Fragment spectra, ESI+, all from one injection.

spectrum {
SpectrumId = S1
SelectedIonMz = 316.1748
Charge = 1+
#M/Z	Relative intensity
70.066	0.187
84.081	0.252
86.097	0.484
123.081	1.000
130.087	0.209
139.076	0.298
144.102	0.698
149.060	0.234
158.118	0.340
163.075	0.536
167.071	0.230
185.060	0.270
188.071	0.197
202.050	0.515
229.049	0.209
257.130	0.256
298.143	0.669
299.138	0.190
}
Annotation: Ion formula probably C15H26NO6+. Estimated probability 0.57. RT 546 s.
Fragment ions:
298.143 C15H22O6+•
185.060 C12H9O2+
167.071 C9H11O3+
163.075 C10H11O2+
158.118 C8H16NO2+
149.060 C9H9O2+
144.102 C7H14NO2+
139.076 C8H11O2+
130.087 C6H12NO2+
123.081 C8H11O+
86.097 C5H12N+
84.081 C5H10N+
70.066 C4H8N+

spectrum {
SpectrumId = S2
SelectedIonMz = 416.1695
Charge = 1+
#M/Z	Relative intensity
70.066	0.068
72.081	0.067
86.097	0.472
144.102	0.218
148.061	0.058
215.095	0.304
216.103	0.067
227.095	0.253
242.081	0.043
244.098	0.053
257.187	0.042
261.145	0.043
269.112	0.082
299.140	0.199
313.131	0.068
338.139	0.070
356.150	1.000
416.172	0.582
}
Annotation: Mass differences fit C2H4O2 to 356.150. Fragments with one fitting formula: 148.061 C5H10NO4+, 144.102 C7H14NO2+, 86.097 C5H12N+, 72.081 C4H10N+, 70.066 C4H8N+. RT 546 s.

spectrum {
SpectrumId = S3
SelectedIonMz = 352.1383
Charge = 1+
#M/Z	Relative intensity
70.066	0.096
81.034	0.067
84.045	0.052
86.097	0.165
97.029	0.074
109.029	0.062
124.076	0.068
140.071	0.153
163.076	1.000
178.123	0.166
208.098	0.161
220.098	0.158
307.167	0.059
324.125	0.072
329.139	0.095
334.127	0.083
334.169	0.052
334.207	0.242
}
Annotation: Ion formula probably C17H22NO7+. A better scan would help confirm this. Estimated probability 0.81. RT 547 s.
Fragment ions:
220.098 C12H14NO3+
208.098 C11H14NO3+
178.123 C11H16NO+
163.076 C10H11O2+
140.071 C7H10NO2+
124.076 C7H10NO+
109.029 C6H5O2+
97.029 C5H5O2+
86.097 C5H12N+
84.045 C4H6NO+
81.034 C5H5O+
70.066 C4H8N+

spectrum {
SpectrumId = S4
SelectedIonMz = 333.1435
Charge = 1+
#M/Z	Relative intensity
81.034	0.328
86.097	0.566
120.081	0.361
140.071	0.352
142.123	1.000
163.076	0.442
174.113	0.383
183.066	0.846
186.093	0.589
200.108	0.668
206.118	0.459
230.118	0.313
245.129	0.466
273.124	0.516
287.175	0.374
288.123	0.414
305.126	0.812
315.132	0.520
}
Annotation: Mass differences fit CH3NO to 288.123, C2H4O2 to 273.124. Formula candidates: C17H21N2O5+ (81% of fragment height). If right, neutral C17H20N2O5, [M+H]+. If C17H21N2O5+: fragment formulas: 288.123 C16H18NO4+, 273.124 C15H17N2O3+, 245.129 C14H17N2O2+, 230.118 C14H16NO2+, 206.118 C12H16NO2+, 200.108 C13H14NO+, 186.093 C12H12NO+, 183.066 C9H11O4+, 174.113 C8H16NO3+, 163.076 C10H11O2+, 142.123 C8H16NO+, 140.071 C7H10NO2+, 120.081 C8H10N+, 86.097 C5H12N+, 81.034 C5H5O+. RT 547 s.

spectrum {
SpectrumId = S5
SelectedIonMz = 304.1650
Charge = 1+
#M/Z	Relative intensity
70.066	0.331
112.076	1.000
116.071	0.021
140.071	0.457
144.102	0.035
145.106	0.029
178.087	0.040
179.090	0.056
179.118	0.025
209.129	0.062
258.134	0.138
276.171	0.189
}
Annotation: Ion formula probably C16H22N3O3+. Estimated probability 0.65. RT 547 s.
Fragment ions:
276.171 C15H22N3O2+ (CO lost)
209.129 C11H17N2O2+ (C5H5NO lost)
178.087 C10H12NO2+
140.071 C7H10NO2+
112.076 C6H10NO+
70.066 C4H8N+
Chance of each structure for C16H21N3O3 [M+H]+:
0.17 CC(=O)N1CCCC1C(=O)NC(Cc1ccccc1)C(N)=O
0.83 none of these

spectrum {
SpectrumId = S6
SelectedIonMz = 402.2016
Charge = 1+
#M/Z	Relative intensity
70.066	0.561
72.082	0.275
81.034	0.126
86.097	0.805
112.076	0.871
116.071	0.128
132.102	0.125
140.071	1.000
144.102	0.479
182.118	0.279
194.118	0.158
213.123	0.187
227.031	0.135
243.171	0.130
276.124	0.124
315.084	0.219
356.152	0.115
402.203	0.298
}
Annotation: Likely formula C21H27N3O5 ([M+H]+, ion C21H28N3O5+). Likely class: Polypeptides. A better scan would help confirm this. Estimated probability 0.90. RT 547 s.
Fragment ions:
402.203 C21H28N3O5+ (precursor)
356.152 C20H22NO5+ (CH6N2 lost)
276.124 C15H18NO4+
243.171 C12H23N2O3+
194.118 C11H16NO2+
182.118 C10H16NO2+
144.102 C7H14NO2+
140.071 C7H10NO2+
132.102 C6H14NO2+
116.071 C5H10NO2+
112.076 C6H10NO+
86.097 C5H12N+
81.034 C5H5O+
72.082 C4H10N+
70.066 C4H8N+
Chance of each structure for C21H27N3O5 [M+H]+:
0.16 CC(=O)N1CCCC1C(=O)NC(Cc1ccccc1)C(=O)N1CCCC1C(=O)O (in silico)
0.84 none of these

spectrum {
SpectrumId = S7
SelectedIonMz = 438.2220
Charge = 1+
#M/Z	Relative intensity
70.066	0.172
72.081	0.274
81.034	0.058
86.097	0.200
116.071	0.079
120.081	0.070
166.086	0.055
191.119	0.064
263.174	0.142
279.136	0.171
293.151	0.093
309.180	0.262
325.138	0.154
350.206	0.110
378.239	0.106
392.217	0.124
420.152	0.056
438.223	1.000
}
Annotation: Fragments with one fitting formula: 120.081 C8H10N+, 116.071 C5H10NO2+, 86.097 C5H12N+, 72.081 C4H10N+. RT 547 s.

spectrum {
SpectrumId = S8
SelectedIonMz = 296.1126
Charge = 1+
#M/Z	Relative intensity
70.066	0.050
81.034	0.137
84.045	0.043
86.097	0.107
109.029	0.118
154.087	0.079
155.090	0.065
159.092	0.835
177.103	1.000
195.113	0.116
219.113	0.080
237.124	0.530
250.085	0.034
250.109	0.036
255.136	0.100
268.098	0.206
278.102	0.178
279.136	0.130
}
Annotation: Ion formula probably C14H18NO6+. Some main peaks are unassigned, so the spectrum may be mixed. RT 547 s.

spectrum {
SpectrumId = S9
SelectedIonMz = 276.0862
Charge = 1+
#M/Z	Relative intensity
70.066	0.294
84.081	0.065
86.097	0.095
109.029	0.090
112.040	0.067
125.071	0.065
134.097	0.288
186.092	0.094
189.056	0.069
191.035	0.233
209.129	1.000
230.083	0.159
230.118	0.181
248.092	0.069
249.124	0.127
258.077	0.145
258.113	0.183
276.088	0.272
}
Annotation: Ion formula probably C14H14NO5+. RT 547 s.

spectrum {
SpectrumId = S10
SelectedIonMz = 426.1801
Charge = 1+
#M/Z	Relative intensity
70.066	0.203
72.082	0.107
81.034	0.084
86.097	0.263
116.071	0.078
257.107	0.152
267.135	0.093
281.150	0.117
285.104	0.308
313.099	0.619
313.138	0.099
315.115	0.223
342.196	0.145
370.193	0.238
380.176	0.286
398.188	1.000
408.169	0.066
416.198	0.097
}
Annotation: Mass differences fit CO to 398.188, CH2O2 to 380.176. Fragments with one fitting formula: 116.071 C5H10NO2+, 86.097 C5H12N+, 81.034 C5H5O+, 72.082 C4H10N+, 70.066 C4H8N+. RT 547 s.

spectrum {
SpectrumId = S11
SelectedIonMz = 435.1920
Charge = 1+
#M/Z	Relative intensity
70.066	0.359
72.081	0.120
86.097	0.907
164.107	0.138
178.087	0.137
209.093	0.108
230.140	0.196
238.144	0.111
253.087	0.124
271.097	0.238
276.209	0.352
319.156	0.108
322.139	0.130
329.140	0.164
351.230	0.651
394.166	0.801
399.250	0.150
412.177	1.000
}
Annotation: Fragments with one fitting formula: 164.107 C10H14NO+, 86.097 C5H12N+, 72.081 C4H10N+. RT 547 s.

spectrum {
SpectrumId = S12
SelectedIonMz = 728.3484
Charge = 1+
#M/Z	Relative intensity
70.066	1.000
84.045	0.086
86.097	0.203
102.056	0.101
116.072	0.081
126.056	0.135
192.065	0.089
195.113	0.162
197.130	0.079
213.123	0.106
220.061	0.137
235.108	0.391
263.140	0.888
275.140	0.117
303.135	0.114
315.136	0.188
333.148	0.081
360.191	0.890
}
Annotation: Fragments with one fitting formula: 126.056 C6H8NO2+, 116.072 C5H10NO2+, 102.056 C4H8NO2+, 86.097 C5H12N+, 84.045 C4H6NO+. RT 547 s.

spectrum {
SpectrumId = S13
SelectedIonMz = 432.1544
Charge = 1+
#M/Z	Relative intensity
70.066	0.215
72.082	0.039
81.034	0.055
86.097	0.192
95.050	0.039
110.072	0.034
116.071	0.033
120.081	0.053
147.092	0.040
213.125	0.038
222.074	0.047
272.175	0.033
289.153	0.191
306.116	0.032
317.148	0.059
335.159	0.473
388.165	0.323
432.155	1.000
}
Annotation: Fragments with one fitting formula: 147.092 C9H11N2+, 116.071 C5H10NO2+, 110.072 C5H8N3+, 95.050 C6H7O+, 86.097 C5H12N+, 81.034 C5H5O+, 70.066 C4H8N+. RT 547 s.

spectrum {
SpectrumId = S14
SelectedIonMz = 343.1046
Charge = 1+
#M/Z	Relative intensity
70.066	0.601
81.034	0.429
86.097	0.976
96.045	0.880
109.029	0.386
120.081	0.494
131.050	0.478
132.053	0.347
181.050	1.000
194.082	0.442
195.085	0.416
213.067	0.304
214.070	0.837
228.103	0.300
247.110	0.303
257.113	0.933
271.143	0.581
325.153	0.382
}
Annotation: Fragments with one fitting formula: 120.081 C8H10N+, 109.029 C6H5O2+, 96.045 C5H6NO+, 86.097 C5H12N+, 81.034 C5H5O+, 70.066 C4H8N+. RT 548 s.

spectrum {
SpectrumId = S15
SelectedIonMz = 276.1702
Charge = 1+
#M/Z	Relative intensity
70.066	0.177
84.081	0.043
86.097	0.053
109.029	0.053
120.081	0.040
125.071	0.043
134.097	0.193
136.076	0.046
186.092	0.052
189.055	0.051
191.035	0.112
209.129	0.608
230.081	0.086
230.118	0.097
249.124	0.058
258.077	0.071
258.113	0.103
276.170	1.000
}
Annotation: Ion formula probably C15H22N3O2+. Estimated probability 0.56. RT 548 s.
Fragment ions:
276.170 C15H22N3O2+ (precursor)
230.118 C14H16NO2+ (CH6N2 lost)
209.129 C11H17N2O2+ (C4H5N lost)
186.092 C12H12NO+ (C3H10N2O lost)
136.076 C8H10NO+
134.097 C9H12N+
125.071 C6H9N2O+
120.081 C8H10N+
109.029 C6H5O2+
86.097 C5H12N+
84.081 C5H10N+
70.066 C4H8N+

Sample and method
Source given for the study: cereal vinegar sediment (food)
Mass spectrometer: Q Exactive HF-X
Preparation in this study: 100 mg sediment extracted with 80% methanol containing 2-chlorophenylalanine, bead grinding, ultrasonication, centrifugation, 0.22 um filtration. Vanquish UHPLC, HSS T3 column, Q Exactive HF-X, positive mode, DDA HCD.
Sample metadata: method: positive mode, HSS T3, Q Exactive HF-X; extract: 80% methanol; material: cereal vinegar sediment
Title: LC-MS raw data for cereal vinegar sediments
Tags: cereal vinegar sediment, LC-MS
